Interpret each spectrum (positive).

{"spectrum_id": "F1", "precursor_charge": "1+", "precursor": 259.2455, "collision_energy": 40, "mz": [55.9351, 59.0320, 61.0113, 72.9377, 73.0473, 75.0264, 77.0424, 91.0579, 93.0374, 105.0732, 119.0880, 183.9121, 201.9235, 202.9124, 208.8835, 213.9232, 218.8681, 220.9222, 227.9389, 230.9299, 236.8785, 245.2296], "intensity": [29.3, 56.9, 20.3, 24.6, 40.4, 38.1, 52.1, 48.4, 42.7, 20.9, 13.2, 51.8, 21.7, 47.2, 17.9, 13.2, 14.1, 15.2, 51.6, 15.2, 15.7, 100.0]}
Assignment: Formula: undetermined. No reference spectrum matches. tR 3.8 min.

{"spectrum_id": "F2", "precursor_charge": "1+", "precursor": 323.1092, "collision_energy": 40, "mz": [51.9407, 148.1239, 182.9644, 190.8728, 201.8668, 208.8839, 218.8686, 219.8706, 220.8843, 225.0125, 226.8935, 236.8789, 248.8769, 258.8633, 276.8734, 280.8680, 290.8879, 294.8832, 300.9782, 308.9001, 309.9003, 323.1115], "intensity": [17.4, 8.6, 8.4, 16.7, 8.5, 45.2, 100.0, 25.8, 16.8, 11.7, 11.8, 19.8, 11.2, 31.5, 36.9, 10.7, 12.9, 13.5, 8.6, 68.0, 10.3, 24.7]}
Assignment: Best ion formula, uncertain: C10H16N6NaO5+. This ion alone may not settle the call. Much of the strong signal is not assigned to this ion. The spectrum may be mixed. tR 3.8 min.

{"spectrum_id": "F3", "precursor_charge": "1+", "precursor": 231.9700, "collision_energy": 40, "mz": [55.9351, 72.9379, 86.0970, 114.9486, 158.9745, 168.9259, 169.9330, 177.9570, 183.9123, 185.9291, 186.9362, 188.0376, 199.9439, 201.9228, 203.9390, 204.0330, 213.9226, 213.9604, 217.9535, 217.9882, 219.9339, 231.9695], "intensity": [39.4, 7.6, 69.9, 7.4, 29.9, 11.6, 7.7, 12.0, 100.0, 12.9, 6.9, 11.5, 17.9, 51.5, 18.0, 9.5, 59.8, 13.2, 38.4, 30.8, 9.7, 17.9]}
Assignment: Reads as inorganic or metal-containing ion. The spectrum may be mixed. tR 3.8 min.

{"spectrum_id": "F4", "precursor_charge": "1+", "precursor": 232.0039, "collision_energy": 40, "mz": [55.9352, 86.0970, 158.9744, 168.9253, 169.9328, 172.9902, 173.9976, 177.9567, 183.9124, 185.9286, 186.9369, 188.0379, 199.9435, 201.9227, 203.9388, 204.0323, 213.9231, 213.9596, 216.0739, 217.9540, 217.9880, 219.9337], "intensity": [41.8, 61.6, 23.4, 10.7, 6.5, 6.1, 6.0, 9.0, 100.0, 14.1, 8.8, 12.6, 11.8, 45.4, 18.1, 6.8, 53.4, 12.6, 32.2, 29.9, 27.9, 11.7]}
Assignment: Reads as inorganic or metal-containing ion. The spectrum may be mixed. tR 3.8 min.

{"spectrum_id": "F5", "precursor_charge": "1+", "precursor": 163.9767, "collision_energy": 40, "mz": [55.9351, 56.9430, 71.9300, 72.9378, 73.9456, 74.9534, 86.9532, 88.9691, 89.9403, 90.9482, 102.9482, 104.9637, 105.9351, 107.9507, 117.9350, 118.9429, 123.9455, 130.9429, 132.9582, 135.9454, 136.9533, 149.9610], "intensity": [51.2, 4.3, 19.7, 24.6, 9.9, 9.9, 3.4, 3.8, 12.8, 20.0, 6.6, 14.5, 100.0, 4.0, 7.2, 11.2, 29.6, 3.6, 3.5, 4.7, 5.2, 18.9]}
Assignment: Reads as inorganic or metal-containing ion. tR 3.8 min.

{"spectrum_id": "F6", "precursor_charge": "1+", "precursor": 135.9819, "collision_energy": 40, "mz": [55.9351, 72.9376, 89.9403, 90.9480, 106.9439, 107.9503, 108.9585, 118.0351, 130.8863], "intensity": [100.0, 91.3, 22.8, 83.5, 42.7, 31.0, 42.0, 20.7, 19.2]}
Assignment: Reads as inorganic or metal-containing ion. The spectrum may be mixed. tR 3.8 min.

{"spectrum_id": "F7", "precursor_charge": "1+", "precursor": 219.1278, "collision_energy": 40, "mz": [55.9352, 72.0814, 72.9380, 73.0655, 74.9534, 90.9482, 114.9845, 118.9428, 130.9791, 132.9796, 135.9456, 136.9531, 148.0756, 148.9897, 158.9743, 159.0952, 159.9759, 160.0782, 176.9852, 177.9569, 177.9869, 191.1186], "intensity": [8.5, 100.0, 10.6, 10.3, 6.6, 8.5, 8.2, 11.7, 13.9, 11.4, 10.1, 10.0, 41.2, 6.3, 17.6, 20.5, 15.0, 53.3, 10.2, 15.4, 6.3, 9.8], "ion": ["", "C4H10N+", "", "C4H9O+", "", "", "", "", "", "", "", "", "", "", "", "C7H15N2S+", "", "", "", "", "", ""]}
Assignment: Best ion formula, uncertain: C8H19N4OS+. The call may need more than this one scan. The spectrum may be mixed. tR 3.8 min.

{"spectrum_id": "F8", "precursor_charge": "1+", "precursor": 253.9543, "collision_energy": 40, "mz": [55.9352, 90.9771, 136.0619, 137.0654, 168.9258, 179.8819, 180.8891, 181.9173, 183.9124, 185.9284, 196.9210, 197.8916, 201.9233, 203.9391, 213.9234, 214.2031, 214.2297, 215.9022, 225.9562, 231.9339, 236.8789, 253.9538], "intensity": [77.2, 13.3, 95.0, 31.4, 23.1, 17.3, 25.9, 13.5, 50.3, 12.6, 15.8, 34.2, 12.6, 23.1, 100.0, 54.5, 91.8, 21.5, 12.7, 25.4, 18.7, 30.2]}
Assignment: Reads as inorganic or metal-containing ion. The spectrum may be mixed. tR 3.8 min.

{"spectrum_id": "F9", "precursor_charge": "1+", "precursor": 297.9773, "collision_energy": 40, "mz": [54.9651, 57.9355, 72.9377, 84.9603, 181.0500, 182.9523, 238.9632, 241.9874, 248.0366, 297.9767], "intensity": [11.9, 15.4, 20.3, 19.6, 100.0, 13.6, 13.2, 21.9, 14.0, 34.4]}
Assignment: Reads as inorganic or metal-containing ion. This scan alone may not settle the call. The spectrum may be mixed. tR 3.9 min.

{"spectrum_id": "F10", "precursor_charge": "1+", "precursor": 289.2375, "collision_energy": 40, "mz": [57.0707, 84.9603, 90.9478, 102.0495, 171.1376, 174.0391], "intensity": [64.0, 15.3, 16.9, 14.3, 99.7, 100.0], "ion": ["C4H9+", "", "", "", "C10H19O2+", ""]}
Assignment: Likely formula C16H32O4 ([M+H]+, ion C16H33O4+). The spectrum may be mixed. tR 3.9 min.
Possible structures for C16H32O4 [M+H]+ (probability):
  2-(2-butoxyethoxy)ethyl 2-ethylhexanoate, CCCCOCCOCCOC(=O)C(CC)CCCC 0.34
  2-(2-butoxyethoxy)ethyl octanoate, CCCCCCCC(=O)OCCOCCOCCCC 0.07
  something else 0.59

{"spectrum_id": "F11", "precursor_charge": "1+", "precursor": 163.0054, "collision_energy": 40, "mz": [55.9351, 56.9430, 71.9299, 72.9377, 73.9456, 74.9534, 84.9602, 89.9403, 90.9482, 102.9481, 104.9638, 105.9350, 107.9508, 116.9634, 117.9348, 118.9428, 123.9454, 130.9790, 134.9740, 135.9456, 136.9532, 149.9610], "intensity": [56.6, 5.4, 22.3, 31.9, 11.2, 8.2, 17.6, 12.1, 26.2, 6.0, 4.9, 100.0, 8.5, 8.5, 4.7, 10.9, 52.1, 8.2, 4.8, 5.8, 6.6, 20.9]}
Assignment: Reads as inorganic or metal-containing ion. The spectrum may be mixed. tR 3.9 min.

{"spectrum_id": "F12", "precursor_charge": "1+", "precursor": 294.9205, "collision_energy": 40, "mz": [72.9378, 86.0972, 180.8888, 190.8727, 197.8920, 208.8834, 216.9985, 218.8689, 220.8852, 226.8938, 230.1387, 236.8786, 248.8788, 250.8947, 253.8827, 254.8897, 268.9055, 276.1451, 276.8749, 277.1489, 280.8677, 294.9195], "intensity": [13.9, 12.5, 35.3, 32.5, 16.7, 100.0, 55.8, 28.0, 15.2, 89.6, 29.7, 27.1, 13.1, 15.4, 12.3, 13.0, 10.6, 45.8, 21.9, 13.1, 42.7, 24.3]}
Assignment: Reads as inorganic or metal-containing ion. The spectrum may be mixed. tR 3.9 min.

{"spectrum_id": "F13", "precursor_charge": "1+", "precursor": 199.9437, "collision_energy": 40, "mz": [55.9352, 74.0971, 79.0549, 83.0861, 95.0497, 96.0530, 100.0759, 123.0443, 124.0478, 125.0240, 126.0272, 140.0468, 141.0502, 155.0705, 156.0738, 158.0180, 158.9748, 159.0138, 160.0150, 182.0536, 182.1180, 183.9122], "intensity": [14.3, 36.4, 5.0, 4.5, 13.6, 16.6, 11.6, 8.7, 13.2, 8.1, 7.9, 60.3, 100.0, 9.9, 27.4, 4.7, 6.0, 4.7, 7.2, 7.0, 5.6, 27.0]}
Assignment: Formula: undetermined. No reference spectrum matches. The spectrum may be mixed. tR 3.9 min.

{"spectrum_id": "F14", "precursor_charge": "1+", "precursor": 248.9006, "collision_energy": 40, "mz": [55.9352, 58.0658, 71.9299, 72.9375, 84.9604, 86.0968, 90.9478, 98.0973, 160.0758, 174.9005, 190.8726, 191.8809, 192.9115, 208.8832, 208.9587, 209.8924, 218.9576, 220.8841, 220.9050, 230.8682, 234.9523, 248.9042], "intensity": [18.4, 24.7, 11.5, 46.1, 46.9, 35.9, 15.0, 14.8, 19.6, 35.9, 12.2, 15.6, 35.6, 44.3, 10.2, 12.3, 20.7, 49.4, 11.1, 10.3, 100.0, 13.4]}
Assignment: Reads as inorganic or metal-containing ion. The spectrum may be mixed. tR 3.9 min.

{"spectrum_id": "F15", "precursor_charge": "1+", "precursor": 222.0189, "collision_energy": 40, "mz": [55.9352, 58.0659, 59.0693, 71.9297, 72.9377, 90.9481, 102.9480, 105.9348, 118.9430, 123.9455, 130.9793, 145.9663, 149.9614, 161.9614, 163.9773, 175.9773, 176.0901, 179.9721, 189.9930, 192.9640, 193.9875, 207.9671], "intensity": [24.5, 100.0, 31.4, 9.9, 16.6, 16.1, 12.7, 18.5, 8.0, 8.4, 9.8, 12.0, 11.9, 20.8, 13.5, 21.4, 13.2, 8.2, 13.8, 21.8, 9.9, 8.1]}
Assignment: Reads as inorganic or metal-containing ion. The spectrum may be mixed. tR 3.9 min.

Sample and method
Source: Triticum aestivum
Mass spectrometer: Thermo Q Exactive HF-X Orbitrap
Sample metadata: extract: 80% methanol; method: positive polarity, C18; strain: Zhengmai 7698; material: grain; sample source: wheat grains; cultivar: ZM7698
Project: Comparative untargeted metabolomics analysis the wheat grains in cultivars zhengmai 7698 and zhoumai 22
